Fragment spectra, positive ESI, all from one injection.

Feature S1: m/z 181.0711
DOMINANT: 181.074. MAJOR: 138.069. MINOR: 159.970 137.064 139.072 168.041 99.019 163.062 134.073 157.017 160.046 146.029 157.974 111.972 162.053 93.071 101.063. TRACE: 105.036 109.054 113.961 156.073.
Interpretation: Fragments with one fitting formula: 99.019 C3H3N2O2+. Formula: undetermined. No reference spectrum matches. RT 0.6 min.

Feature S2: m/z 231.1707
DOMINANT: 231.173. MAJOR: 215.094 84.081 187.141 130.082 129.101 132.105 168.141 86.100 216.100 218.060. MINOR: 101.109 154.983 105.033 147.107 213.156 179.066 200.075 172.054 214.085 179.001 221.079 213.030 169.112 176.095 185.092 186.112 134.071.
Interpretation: Precursor loses C2H7N to 186.112. Fragments with one fitting formula: 84.081 C5H10N+. Often a marker: 84.081 (lysine or pipecolate immonium); isomers are possible. Formula: undetermined. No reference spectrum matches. RT 0.7 min.

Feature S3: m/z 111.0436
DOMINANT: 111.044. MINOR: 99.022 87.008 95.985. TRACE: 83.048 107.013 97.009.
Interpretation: Best ion formula, uncertain: C6H7O2+. This scan alone may not settle the call. RT 0.7 min.

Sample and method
Sample origin: Homo sapiens
MS platform: maXis
Material: feces
Project: Danone fermentation study
